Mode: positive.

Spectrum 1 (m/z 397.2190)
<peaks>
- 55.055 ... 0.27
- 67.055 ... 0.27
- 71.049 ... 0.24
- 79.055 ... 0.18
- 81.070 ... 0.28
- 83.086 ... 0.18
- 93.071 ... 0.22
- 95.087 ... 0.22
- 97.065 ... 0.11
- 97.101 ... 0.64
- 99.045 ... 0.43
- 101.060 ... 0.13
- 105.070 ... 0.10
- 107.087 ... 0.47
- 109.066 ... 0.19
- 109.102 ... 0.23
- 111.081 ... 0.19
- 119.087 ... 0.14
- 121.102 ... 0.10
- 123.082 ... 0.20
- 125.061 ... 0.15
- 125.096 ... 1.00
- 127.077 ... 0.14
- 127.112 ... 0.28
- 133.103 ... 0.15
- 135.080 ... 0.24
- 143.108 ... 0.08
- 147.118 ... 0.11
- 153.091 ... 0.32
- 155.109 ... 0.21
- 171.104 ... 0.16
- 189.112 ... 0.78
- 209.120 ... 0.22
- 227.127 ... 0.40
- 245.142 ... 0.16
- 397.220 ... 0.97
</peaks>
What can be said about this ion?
Ion formula probably C19H34NaO7+. This ion alone may not settle the call. Confidence 0.74. Elutes at 232 s.

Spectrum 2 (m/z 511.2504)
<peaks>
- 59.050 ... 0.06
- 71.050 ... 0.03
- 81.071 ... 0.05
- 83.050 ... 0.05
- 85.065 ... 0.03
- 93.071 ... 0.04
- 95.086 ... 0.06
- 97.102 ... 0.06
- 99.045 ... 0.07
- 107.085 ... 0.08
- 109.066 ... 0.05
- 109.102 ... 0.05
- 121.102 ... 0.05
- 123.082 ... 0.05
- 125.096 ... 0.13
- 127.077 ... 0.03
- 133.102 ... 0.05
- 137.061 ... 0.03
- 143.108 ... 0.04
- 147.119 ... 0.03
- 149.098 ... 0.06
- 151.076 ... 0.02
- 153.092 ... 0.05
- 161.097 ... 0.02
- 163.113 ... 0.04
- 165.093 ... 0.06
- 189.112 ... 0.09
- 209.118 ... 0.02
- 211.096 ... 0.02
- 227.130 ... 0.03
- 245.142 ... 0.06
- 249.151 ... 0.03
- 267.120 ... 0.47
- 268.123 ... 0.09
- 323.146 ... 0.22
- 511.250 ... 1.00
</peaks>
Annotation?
Ion formula probably C24H40NaO10+. Confidence 0.88. Elutes at 233 s.

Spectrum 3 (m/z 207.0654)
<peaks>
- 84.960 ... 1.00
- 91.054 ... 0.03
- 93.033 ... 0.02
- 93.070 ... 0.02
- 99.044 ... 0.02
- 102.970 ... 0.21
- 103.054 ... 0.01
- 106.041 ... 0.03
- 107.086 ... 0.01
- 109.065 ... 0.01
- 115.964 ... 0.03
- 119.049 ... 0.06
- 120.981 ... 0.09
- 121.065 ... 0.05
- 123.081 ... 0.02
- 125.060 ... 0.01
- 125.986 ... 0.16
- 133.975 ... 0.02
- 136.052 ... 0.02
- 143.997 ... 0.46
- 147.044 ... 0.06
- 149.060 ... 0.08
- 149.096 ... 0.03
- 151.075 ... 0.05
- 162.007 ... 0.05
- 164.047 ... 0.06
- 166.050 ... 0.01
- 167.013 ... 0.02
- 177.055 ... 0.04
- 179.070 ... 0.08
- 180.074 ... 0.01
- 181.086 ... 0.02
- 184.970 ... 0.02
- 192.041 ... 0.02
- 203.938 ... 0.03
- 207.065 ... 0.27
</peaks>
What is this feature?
Peaks explained: 179.070 C10H11O3+, 149.060 C9H9O2+, 147.044 C9H7O2+, 119.049 C8H7O+. Ion formula probably C11H11O4+. Much of the strong signal is not assigned to this ion. Elutes at 233 s.

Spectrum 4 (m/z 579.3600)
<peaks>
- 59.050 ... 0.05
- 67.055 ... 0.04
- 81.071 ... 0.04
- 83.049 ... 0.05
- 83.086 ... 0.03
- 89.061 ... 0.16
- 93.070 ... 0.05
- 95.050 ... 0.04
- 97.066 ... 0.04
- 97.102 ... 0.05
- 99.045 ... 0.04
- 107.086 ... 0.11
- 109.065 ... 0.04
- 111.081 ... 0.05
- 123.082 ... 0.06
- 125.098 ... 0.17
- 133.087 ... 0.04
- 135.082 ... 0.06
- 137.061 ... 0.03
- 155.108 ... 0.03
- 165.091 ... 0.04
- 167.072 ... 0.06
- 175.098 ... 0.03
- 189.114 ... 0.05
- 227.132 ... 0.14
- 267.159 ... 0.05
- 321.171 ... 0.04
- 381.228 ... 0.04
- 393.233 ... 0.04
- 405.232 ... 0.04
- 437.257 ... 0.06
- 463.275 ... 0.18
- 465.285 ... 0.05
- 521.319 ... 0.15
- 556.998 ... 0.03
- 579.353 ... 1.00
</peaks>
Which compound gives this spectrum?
Small ions: 123.082 C8H11O+, 111.081 C7H11O+, 107.086 C8H11+, 99.045 C5H7O2+, 97.102 C7H13+, 93.070 C7H9+, 89.061 C4H9O2+, 59.050 C3H7O+. No confident formula. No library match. Elutes at 234 s.

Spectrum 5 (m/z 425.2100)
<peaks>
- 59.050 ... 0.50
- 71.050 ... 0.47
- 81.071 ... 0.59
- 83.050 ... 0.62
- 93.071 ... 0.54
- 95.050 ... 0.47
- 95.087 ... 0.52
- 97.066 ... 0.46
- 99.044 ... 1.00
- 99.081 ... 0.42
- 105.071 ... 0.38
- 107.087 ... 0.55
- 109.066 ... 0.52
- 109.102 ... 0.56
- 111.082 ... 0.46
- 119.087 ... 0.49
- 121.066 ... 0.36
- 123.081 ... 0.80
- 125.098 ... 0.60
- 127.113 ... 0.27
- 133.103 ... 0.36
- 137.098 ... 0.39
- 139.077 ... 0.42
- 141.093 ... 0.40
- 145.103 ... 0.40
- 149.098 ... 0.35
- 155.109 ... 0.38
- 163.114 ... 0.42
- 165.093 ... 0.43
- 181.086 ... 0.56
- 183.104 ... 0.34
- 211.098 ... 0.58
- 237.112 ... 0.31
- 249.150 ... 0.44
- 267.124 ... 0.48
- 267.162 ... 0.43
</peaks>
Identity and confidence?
Small ions: 119.087 C9H11+, 109.066 C7H9O+, 107.087 C8H11+, 95.087 C7H11+, 93.071 C7H9+, 83.050 C5H7O+, 81.071 C6H9+, 59.050 C3H7O+. Candidate ion formulas, none certain: C22H34O6P+ (score 0.14, explains 85%). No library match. Elutes at 234 s.

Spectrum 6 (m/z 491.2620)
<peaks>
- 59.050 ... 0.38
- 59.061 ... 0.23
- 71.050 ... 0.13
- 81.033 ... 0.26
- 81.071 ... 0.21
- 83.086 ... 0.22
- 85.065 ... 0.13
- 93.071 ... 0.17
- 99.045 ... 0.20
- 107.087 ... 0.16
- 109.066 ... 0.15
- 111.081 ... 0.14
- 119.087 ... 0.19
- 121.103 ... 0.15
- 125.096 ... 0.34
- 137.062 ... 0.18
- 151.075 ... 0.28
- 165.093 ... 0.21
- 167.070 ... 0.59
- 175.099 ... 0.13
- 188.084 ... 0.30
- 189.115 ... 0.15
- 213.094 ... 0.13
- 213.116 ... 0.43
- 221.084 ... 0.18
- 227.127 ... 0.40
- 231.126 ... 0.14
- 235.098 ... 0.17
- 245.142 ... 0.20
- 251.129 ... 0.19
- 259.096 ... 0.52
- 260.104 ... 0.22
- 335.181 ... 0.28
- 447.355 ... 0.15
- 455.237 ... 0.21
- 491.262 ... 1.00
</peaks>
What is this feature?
Likely formula C25H40O8 ([M+Na]+, ion C25H40NaO8+). A better scan would help confirm this. Confidence 0.72. Elutes at 235 s.

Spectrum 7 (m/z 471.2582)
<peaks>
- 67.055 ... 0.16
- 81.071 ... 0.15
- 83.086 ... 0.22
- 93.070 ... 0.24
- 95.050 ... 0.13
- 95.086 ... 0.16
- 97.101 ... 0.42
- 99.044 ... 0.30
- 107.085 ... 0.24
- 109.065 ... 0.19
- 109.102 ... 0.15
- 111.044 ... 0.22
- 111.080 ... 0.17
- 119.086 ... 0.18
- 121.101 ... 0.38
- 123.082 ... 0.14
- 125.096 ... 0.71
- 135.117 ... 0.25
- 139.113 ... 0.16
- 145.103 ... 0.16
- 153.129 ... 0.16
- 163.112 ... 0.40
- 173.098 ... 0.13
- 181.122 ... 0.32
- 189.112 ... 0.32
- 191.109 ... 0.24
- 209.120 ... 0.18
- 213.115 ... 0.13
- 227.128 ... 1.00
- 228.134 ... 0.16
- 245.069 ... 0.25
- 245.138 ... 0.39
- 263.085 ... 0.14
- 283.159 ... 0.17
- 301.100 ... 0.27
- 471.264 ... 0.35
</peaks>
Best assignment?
Likely formula C24H38O9 ([M+H]+, ion C24H39O9+). Confidence 0.76. Elutes at 237 s.

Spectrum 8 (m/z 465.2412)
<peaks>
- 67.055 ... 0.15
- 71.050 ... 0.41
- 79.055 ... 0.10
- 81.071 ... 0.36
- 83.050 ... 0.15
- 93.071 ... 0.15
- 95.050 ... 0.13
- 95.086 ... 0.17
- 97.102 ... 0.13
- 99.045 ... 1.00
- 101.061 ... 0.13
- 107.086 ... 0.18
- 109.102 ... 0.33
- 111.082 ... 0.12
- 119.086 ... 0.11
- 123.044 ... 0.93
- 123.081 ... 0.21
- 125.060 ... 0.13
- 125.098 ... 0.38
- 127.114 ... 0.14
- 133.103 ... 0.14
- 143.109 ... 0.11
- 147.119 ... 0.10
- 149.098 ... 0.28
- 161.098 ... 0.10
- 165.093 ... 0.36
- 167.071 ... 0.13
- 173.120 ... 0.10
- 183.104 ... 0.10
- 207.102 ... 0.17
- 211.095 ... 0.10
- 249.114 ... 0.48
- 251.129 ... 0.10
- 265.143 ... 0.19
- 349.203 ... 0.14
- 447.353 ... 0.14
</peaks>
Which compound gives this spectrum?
Small ions: 123.081 C8H11O+, 107.086 C8H11+, 95.086 C7H11+, 93.071 C7H9+, 83.050 C5H7O+, 81.071 C6H9+, 71.050 C4H7O+, 67.055 C5H7+. No confident formula. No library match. Elutes at 238 s.

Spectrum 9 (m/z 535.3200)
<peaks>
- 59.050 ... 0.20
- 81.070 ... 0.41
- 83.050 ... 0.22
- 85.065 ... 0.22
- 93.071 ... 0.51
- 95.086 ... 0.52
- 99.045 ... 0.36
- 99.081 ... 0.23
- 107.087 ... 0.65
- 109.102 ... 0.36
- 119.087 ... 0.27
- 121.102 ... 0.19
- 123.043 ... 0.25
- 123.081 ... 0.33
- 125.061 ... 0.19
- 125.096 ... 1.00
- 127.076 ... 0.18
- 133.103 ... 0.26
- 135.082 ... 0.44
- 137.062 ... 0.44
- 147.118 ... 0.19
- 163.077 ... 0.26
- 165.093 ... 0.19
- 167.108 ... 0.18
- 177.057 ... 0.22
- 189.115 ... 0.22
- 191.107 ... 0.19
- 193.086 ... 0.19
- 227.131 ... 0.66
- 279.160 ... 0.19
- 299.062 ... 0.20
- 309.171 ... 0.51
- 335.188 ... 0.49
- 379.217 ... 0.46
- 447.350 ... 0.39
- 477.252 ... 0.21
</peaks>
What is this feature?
Small ions: 123.081 C8H11O+, 109.102 C8H13+, 107.087 C8H11+, 99.081 C6H11O+, 95.086 C7H11+, 93.071 C7H9+, 81.070 C6H9+, 59.050 C3H7O+. No confident formula. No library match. Elutes at 241 s.

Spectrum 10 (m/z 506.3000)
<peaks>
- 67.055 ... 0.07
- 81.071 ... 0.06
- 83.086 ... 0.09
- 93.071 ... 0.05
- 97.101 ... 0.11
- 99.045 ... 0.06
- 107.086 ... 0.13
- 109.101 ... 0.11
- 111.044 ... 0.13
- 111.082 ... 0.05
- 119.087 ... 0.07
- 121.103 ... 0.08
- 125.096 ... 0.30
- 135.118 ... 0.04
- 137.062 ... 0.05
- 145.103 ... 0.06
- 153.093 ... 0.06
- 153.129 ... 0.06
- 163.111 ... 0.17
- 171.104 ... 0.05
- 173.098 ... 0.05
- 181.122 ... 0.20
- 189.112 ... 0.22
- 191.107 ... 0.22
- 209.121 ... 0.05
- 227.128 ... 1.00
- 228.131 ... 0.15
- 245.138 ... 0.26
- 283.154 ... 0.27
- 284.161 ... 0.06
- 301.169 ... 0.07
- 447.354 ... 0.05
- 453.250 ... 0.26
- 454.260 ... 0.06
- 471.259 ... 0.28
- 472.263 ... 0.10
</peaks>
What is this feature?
Peaks explained: 471.259 C24H39O9+, 227.128 C12H19O4+, 125.096 C8H13O+. Likely formula C24H40O10 ([M+NH4]+, ion C24H44NO10+). Confidence 0.87. Elutes at 241 s.

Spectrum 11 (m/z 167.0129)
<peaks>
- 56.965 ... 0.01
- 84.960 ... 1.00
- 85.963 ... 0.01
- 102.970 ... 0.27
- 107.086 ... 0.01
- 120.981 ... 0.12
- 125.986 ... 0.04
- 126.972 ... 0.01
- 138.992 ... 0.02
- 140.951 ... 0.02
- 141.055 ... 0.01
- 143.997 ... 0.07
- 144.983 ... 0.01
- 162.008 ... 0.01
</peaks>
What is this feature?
Likely inorganic or metal-containing ion. Confidence 0.80. Elutes at 242 s.

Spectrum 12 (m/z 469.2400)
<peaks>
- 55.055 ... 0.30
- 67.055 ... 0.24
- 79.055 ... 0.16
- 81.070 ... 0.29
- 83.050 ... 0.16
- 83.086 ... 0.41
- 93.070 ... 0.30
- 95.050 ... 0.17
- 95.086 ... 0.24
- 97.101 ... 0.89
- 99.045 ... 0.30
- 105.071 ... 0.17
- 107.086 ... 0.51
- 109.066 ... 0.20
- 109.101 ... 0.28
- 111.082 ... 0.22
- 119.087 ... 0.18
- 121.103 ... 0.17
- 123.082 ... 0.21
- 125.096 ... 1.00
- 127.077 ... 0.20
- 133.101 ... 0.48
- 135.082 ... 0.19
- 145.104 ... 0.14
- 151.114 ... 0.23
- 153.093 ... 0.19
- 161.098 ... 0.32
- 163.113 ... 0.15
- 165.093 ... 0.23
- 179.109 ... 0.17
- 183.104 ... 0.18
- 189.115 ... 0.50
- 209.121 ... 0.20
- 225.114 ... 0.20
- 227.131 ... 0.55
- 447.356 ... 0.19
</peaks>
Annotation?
Ion formula probably C22H38NaO9+. Elutes at 244 s.

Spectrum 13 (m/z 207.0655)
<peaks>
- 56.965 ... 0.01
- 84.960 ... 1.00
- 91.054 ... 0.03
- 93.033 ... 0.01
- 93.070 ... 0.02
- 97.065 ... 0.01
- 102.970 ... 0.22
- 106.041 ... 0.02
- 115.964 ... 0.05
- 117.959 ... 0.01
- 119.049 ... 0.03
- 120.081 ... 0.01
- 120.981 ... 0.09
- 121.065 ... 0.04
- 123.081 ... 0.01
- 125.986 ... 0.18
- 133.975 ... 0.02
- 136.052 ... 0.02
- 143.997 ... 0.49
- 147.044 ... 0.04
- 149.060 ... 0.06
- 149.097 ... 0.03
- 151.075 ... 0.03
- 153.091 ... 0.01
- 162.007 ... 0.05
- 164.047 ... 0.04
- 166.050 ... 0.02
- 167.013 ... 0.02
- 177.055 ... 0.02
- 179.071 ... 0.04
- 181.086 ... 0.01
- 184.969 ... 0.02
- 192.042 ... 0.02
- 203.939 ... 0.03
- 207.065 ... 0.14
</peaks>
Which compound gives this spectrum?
Ion formula probably C11H11O4+. Much of the strong signal is not assigned to this ion. Elutes at 246 s.

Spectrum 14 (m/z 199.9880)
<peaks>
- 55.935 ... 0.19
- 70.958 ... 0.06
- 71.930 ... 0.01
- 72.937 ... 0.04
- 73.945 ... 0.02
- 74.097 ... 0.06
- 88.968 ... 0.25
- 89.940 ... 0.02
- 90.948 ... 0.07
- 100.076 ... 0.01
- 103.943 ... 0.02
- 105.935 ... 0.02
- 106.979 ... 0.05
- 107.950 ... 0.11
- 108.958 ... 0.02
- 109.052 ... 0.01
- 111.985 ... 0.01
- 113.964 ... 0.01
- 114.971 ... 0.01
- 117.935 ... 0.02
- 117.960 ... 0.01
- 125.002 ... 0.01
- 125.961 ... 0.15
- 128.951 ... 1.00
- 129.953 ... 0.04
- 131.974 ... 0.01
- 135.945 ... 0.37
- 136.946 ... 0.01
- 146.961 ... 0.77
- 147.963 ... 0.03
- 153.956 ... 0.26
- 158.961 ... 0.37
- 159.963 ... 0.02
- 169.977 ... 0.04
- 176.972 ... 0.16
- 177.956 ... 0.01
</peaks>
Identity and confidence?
Likely inorganic or metal-containing ion. Confidence 0.80. Elutes at 247 s.

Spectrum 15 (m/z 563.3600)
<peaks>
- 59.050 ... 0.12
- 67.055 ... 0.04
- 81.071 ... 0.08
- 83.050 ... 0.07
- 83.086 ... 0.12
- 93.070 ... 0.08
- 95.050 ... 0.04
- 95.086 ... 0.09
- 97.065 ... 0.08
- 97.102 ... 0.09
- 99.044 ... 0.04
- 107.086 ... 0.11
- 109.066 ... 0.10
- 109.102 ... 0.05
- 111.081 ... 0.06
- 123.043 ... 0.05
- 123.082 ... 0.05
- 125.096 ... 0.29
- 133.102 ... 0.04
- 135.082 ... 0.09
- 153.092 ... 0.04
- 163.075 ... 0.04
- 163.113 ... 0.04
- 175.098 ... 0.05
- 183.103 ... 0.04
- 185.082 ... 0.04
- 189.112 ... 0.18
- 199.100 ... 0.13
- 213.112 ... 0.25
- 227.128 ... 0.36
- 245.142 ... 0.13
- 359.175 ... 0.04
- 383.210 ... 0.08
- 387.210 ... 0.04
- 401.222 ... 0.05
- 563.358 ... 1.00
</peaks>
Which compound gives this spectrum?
Small ions: 109.066 C7H9O+, 107.086 C8H11+, 97.102 C7H13+, 95.086 C7H11+, 93.070 C7H9+, 83.086 C6H11+, 81.071 C6H9+, 59.050 C3H7O+. No confident formula. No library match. Elutes at 247 s.

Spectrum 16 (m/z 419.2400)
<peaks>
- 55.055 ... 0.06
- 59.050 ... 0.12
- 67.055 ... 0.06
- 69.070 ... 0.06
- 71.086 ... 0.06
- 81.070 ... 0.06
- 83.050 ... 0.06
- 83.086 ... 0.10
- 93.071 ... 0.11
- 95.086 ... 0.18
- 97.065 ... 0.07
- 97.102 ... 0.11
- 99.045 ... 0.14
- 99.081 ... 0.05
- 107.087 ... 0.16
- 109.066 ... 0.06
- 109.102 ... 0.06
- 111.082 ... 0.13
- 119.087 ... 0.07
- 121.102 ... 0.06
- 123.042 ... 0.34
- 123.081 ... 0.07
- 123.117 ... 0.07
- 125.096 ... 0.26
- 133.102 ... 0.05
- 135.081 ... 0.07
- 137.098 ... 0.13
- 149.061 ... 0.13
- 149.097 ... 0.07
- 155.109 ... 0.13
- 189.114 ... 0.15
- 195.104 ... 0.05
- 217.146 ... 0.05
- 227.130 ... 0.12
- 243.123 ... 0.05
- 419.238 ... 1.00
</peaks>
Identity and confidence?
Ion formula probably C22H36NaO6+. Confidence 0.51. Elutes at 248 s.

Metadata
Organism or sample type: Homo sapiens
Instrument: Q Exactive
Preparation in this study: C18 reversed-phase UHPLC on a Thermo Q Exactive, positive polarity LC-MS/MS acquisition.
Sample metadata: material: feces; method: C18 RP-UHPLC, positive mode, Q Exactive
Title: ONR HumanStudy
Repository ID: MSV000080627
